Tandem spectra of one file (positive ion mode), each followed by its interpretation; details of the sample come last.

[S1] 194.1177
strong (>30%): 135.044 [C8H7O2+ loss of C3H9N] 194.118 [precursor]
medium (5-30%): 58.066 [C3H8N+] 58.961
weak (<5%): 107.049 [C7H7O+ loss of C4H9NO] 136.048
Which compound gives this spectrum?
[M]+ of C11H16NO2; best candidate, uncertain: (4-carboxyphenyl)methyl-trimethylazanium, C[N+](C)(C)Cc1ccc(C(=O)O)cc1. It comes off at 4.4 min.
Candidates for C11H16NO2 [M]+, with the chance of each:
  (4-carboxyphenyl)methyl-trimethylazanium, C[N+](C)(C)Cc1ccc(C(=O)O)cc1 (0.57)
  (3-carboxyphenyl)methyl-trimethylazanium, C[N+](C)(C)Cc1cccc(C(=O)O)c1 (0.06)
  something else (0.37)

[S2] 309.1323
strong (>30%): 193.049 [C10H9O4+] 309.131 [precursor]
medium (5-30%): 59.050 [C3H7O+] 286.923
Identity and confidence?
Ion formula probably C16H21O6+. This scan alone may not settle the call. It comes off at 4.4 min.
Candidates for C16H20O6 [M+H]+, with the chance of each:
  COc1cc2ccc(=O)oc2cc1OCC(O)C(C)(C)OC (0.39)
  something else (0.61)

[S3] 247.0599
strong (>30%): 124.087 145.065 [C10H9O+] 173.060 [C11H9O2+ loss of C2H2O3] 189.054 [C11H9O3+ loss of C2H2O2]
medium (5-30%): 147.080 [C10H11O+ loss of C3O4] 161.096 175.039 [C10H7O3+ loss of C3H4O2] 201.055 [C12H9O3+ loss of CH2O2] 203.070 [C12H11O3+ loss of CO2] 247.061 [precursor]
Which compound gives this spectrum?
Ion C13H11O5+, likely [M+H]+ of C13H10O5; structure open. This scan alone may not settle the call. It comes off at 4.4 min.
Candidates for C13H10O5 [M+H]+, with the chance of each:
  O=C1OCC2C(=O)c3cc4c(cc3CC12)OCO4 (0.21)
  O=C1OCC2C3OC(c4cc5c(cc43)OCO5)C12 (0.19)
  something else (0.60)

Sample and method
Acquired on: Q-Exactive plus
Dose: concentration level 2
Method: MS1 resolution 17K, TOP4
Material: NIH standard mixture
Run type: standard
Data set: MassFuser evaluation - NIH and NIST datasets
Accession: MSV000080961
